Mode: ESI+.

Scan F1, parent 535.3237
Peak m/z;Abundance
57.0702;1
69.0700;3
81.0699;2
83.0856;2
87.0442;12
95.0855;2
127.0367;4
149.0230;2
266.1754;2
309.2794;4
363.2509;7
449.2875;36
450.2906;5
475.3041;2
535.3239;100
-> By mass alone: 87.0442 C4H7O2+, 83.0856 C6H11+, 81.0699 C6H9+, 69.0700 C5H9+. No confident formula. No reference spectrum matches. RT 9.0 min.

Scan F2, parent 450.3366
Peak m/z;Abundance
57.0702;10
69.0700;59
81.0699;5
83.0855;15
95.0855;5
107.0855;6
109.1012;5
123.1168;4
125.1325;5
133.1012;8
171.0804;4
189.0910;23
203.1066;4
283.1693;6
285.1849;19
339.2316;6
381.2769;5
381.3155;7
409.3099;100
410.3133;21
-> Candidate ion formulas, none certain: C30H44NO2+, score 0.77. Assuming C30H44NO2+: main product ions: 409.3099 C28H41O2+, 381.3155 C27H41O+, 339.2316 C23H31O2+, 285.1849 C19H25O2+, 283.1693 C19H23O2+, 203.1066 C13H15O2+, 189.0910 C12H13O2+, 171.0804 C12H11O+, 133.1012 C10H13+, 125.1325 C9H17+, 123.1168 C9H15+, 109.1012 C8H13+, 107.0855 C8H11+, 95.0855 C7H11+, 83.0855 C6H11+, 81.0699 C6H9+, 69.0700 C5H9+, 57.0702 C4H9+. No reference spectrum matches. RT 9.0 min.

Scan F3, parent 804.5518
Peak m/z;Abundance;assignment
67.0544;11;C5H7+
69.0700;4;C5H9+
71.0730;5;
81.0700;15;C6H9+
86.0965;45;C5H12N+
93.0700;4;C7H9+
95.0856;11;C7H11+
109.1013;6;C8H13+
146.9819;100;C2H5NaO4P+
184.0734;5;
188.0085;5;C4H8NNaO4P+
599.5037;9;C39H67O4+
621.4847;37;
622.4882;11;
745.4772;23;C41H71NaO8P+
746.4808;7;
804.5515;26;C44H80NNaO8P+ (precursor)
-> A weak lead: PC 36:4, C44H80NO8P, [M+Na]+. RT 9.0 min.

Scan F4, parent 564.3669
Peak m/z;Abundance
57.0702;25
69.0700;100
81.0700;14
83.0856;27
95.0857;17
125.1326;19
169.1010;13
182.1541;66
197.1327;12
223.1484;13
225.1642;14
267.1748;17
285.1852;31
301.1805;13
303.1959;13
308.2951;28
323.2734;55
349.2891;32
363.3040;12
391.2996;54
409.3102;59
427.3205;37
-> By mass alone: 169.1010 C13H13+, 125.1326 C9H17+, 95.0857 C7H11+, 83.0856 C6H11+, 81.0700 C6H9+, 69.0700 C5H9+, 57.0702 C4H9+. Candidate ion formulas, none certain: C35H50NO5+, score 0.12. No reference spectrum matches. RT 9.0 min.

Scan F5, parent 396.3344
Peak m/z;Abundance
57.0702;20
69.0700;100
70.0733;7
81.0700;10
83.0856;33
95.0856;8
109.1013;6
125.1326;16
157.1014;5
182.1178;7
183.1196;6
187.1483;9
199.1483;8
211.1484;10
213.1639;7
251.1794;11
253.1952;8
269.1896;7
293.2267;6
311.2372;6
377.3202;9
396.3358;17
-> By mass alone: 157.1014 C12H13+, 125.1326 C9H17+, 109.1013 C8H13+, 95.0856 C7H11+, 83.0856 C6H11+, 81.0700 C6H9+, 69.0700 C5H9+, 57.0702 C4H9+. No confident formula. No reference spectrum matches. RT 9.0 min.

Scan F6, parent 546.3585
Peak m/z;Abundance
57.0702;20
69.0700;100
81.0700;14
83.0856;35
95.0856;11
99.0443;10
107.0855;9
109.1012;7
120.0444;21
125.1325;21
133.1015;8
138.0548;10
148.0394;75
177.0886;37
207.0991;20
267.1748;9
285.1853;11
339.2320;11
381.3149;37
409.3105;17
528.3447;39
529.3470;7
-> By mass alone: 138.0548 C7H8NO2+, 133.1015 C10H13+, 125.1325 C9H17+, 109.1012 C8H13+, 107.0855 C8H11+, 99.0443 C5H7O2+, 95.0856 C7H11+, 83.0856 C6H11+, 81.0700 C6H9+, 69.0700 C5H9+, 57.0702 C4H9+. No confident formula. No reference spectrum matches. RT 9.1 min.

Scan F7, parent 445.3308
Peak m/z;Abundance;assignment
57.0702;18;C4H9+
69.0700;100;C5H9+
81.0700;16;C6H9+
83.0856;27;C6H11+
93.0699;10;C7H9+
95.0856;16;C7H11+
107.0856;13;C8H11+
109.1012;9;C8H13+
121.1012;8;C9H13+
125.1326;13;C9H17+
133.1013;9;C10H13+
145.1013;15;C11H13+
147.1168;11;C11H15+
159.1170;8;C12H15+
161.1324;9;C12H17+
214.1077;9;
239.1795;10;C18H23+
285.1848;14;C19H25O2+
327.2675;8;C23H35O+
343.2630;97;C23H35O2+
344.2664;13;
393.3152;20;
-> Ion C28H45O4+, likely [M+H]+ of C28H44O4; structure open. RT 9.1 min.

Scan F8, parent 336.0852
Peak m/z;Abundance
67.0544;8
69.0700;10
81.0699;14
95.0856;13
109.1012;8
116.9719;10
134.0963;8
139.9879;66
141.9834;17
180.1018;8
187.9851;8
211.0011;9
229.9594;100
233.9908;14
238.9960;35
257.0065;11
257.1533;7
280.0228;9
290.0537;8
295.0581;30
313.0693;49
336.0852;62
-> By mass alone: 134.0963 C9H12N+, 109.1012 C8H13+, 95.0856 C7H11+, 81.0699 C6H9+, 69.0700 C5H9+, 67.0544 C5H7+. No confident formula. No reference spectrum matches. RT 9.1 min.

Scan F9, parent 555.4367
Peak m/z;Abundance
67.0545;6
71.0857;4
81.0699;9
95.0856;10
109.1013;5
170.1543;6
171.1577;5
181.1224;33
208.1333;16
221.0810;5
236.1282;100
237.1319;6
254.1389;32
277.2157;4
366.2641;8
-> Candidate ion formulas, none certain: C31H59N2O6+, score 0.81. The first would be C31H55NO6 as [M+NH4]+. Assuming C31H59N2O6+: main product ions: 366.2641 C21H36NO4+, 277.2157 C18H29O2+, 254.1389 C13H20NO4+, 236.1282 C13H18NO3+, 221.0810 C12H13O4+, 208.1333 C12H18NO2+, 181.1224 C11H17O2+, 170.1543 C10H20NO+, 109.1013 C8H13+, 95.0856 C7H11+, 81.0699 C6H9+, 71.0857 C5H11+, 67.0545 C5H7+. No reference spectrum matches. RT 9.1 min.

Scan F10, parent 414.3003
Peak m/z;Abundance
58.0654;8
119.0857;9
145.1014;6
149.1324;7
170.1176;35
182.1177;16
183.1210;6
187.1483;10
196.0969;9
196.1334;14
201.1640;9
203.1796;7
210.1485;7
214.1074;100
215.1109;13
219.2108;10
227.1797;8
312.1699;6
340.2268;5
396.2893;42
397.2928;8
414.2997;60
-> Ion C26H40NO3+, likely [M+H]+ of C26H39NO3; structure open. RT 9.1 min.

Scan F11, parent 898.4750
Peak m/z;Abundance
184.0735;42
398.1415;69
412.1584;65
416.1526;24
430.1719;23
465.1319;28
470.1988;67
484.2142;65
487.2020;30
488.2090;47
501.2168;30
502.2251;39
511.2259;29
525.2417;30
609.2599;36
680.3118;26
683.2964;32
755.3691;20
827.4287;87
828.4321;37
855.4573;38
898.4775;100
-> No confident formula. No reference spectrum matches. RT 9.1 min.

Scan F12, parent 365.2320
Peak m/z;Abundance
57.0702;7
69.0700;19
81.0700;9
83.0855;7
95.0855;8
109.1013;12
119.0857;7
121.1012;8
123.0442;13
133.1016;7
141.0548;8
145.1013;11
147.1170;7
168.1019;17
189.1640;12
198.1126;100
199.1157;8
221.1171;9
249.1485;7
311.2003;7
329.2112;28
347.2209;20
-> Ion C21H33O5+, likely [M+H]+ of C21H32O5; structure open. RT 9.1 min.

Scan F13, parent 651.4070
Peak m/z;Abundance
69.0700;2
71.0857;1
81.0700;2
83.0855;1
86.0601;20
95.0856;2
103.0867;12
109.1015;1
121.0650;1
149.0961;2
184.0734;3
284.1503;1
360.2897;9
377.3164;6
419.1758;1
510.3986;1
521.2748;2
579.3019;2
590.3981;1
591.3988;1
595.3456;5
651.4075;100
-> Losses from the precursor: C4H8 to 595.3456. By mass alone: 149.0961 C10H13O+, 121.0650 C8H9O+, 109.1015 C8H13+, 103.0867 C4H11N2O+, 95.0856 C7H11+, 86.0601 C4H8NO+, 81.0700 C6H9+, 69.0700 C5H9+. Candidate ion formulas, none certain: C32H55N6O8+, score 0.10. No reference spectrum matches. RT 9.2 min.

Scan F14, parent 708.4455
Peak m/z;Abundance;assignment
57.0702;12;C4H9+
69.0700;46;C5H9+
83.0856;17;C6H11+
125.1326;16;C9H17+
157.1013;14;C12H13+
159.1169;16;C12H15+
171.1169;5;C13H15+
251.1795;9;C19H23+
253.1954;8;C19H25+
261.0757;8;C14H13O5+
269.1898;6;C19H25O+
271.2058;6;C19H27O+
293.2274;5;C22H29+
301.0684;15;C14H14NaO6+
311.2372;10;C22H31O+
319.1513;6;C16H24NaO5+
377.3203;100;C28H41+
378.3239;19;
395.3307;69;C28H43O+
396.3347;14;
708.4434;4;C40H63NNaO8+ (precursor)
-> Best ion formula, uncertain: C40H63NNaO8+. This ion alone may not settle the call. RT 9.2 min.

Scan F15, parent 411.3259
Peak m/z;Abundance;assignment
57.0702;9;C4H9+
69.0700;48;C5H9+
81.0700;7;C6H9+
83.0855;16;C6H11+
95.0855;10;C7H11+
107.0855;10;C8H11+
109.1013;8;C8H13+
125.1325;7;C9H17+
133.1012;7;C10H13+
135.1168;9;C10H15+
145.1012;8;C11H13+
147.1169;9;C11H15+
149.1325;8;C11H17+
170.1176;10;
175.1118;8;C12H15O+
182.1177;38;
213.1637;9;C16H21+
214.1074;53;
225.1637;8;C17H21+
393.3147;11;C28H41O+
394.2739;18;
411.3256;100;C28H43O2+ (precursor)
-> The ion is C28H43O2+. Likely class: Steroids and steroid derivatives. This scan alone may not settle the call. RT 9.2 min.
Structure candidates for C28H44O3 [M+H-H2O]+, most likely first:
  0.08 Ergosterol peroxide, CC(C)C(C)C=CC(C)C1CCC2C1(C)CCC1C23C=CC2(CC(O)CCC12C)OO3
  0.04 CC(C)C(C)C=CC(C)C1CCC2C(=CC3OOCC4=C3CC(O)CC4)CCCC21C
  0.88 not listed

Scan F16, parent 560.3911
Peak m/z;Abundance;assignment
57.0702;2;C4H9+
69.0700;2;C5H9+
71.0857;3;C5H11+
81.0701;2;C6H9+
95.0855;2;C7H11+
109.1010;1;C8H13+
163.1116;2;C11H15O+
177.0883;2;C9H14NaO2+
190.1226;4;C12H16NO+
208.1331;3;C12H18NO2+
216.0995;3;C11H15NNaO2+
218.1177;2;C13H16NO2+
236.1281;10;C13H18NO3+
254.1387;10;C13H20NO4+
276.1208;2;C13H19NNaO4+
305.1726;3;C16H26NaO4+
336.1415;2;C15H23NNaO6+
388.2456;11;C21H35NNaO4+
448.2672;10;C23H39NNaO6+
500.3712;15;C29H51NNaO4+
501.3760;3;
560.3900;100;C31H55NNaO6+ (precursor)
-> Ion C31H55NNaO6+, likely [M+Na]+ of C31H55NO6; structure open. This scan alone may not settle the call. RT 9.2 min.

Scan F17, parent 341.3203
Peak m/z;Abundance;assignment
55.0546;35;C4H7+
57.0702;75;C4H9+
69.0700;93;C5H9+
70.0733;50;
71.0856;51;C5H11+
81.0699;94;C6H9+
83.0855;95;C6H11+
84.0889;57;
95.0856;100;C7H11+
96.0889;40;
97.1013;81;C7H13+
98.1046;59;
107.0855;39;C8H11+
109.1012;76;C8H13+
121.1012;49;C9H13+
123.1168;58;C9H15+
135.1169;56;C10H15+
149.1326;46;C11H17+
163.1482;37;C12H19+
305.3114;65;
323.3218;95;
341.3196;71;C25H41+ (precursor)
-> The ion is C25H41+. This scan alone may not settle the call. RT 9.2 min.

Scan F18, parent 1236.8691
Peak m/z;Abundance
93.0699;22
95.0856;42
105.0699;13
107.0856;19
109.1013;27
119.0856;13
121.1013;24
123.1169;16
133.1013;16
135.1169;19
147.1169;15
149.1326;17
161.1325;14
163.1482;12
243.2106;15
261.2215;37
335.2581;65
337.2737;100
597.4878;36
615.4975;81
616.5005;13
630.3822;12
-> By mass alone: 163.1482 C12H19+, 161.1325 C12H17+, 149.1326 C11H17+, 147.1169 C11H15+, 135.1169 C10H15+, 133.1013 C10H13+, 123.1169 C9H15+, 121.1013 C9H13+, 119.0856 C9H11+, 109.1013 C8H13+, 107.0856 C8H11+, 105.0699 C8H9+, 95.0856 C7H11+, 93.0699 C7H9+. No confident formula. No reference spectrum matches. RT 9.2 min.

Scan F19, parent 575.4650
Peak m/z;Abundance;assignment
55.0546;11;C4H7+
57.0702;35;C4H9+
67.0544;71;C5H7+
69.0700;23;C5H9+
71.0856;31;C5H11+
79.0543;9;C6H7+
81.0699;100;C6H9+
83.0855;23;C6H11+
85.1012;19;C6H13+
93.0700;16;C7H9+
95.0856;93;C7H11+
97.1012;15;C7H13+
107.0855;12;C8H11+
109.1012;56;C8H13+
119.0856;7;C9H11+
121.1012;13;C9H13+
123.1169;37;C9H15+
133.1013;8;C10H13+
135.1169;9;C10H15+
137.1325;15;C10H17+
147.1169;7;C11H15+
279.2318;26;C18H31O2+
-> Best ion formula, uncertain: C36H63O5+. RT 9.2 min.

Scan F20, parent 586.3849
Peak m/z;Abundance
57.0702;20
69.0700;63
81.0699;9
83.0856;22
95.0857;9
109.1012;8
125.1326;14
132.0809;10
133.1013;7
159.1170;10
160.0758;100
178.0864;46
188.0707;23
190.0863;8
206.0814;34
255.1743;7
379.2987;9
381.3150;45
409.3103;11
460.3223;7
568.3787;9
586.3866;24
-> By mass alone: 159.1170 C12H15+, 133.1013 C10H13+, 132.0809 C9H10N+, 125.1326 C9H17+, 109.1012 C8H13+, 95.0857 C7H11+, 83.0856 C6H11+, 81.0699 C6H9+, 69.0700 C5H9+, 57.0702 C4H9+. Candidate ion formulas, none certain: C33H52N3O6+, score 0.40; C29H58NNaO7P+, score 0.09. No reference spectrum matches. RT 9.2 min.

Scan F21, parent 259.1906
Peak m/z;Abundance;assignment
55.0545;7;C4H7+
57.0702;20;C4H9+
71.0856;25;C5H11+
83.0492;6;C5H7O+
101.0598;61;C5H9O2+
111.0441;67;C6H7O2+
129.0546;100;C6H9O3+
147.0652;60;C6H11O4+
-> [M+H]+ of C14H26O4; probably Mono(2-ethylhexyl) adipate, CCCCC(CC)COC(=O)CCCCC(=O)O or a near isomer. Likely class: Fatty Acyls. RT 9.2 min.
Structure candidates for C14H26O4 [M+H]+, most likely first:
  0.40 Mono(2-ethylhexyl) adipate, CCCCC(CC)COC(=O)CCCCC(=O)O
  0.04 Diisobutyl adipate, CC(C)COC(=O)CCCCC(=O)OCC(C)C
  0.56 not listed

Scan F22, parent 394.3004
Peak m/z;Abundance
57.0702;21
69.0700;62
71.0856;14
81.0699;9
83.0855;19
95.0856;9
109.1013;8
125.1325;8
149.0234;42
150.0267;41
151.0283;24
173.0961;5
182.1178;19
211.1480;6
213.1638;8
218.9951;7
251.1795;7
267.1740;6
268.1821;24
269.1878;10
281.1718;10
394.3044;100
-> By mass alone: 125.1325 C9H17+, 109.1013 C8H13+, 95.0856 C7H11+, 83.0855 C6H11+, 81.0699 C6H9+, 71.0856 C5H11+, 69.0700 C5H9+, 57.0702 C4H9+. No confident formula. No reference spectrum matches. RT 9.2 min.

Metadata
Organism: Alternaria
Instrument: Q Exactive
Preparation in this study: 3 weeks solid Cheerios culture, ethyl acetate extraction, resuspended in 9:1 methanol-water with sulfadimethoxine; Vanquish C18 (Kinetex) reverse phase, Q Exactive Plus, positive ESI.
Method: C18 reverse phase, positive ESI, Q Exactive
Extract: ethyl acetate
Material: fungal culture extract
Time: 3 weeks
Project: Chemical and Genetic Fungal Diversity
Tags: LCMS, ALTERNARIA
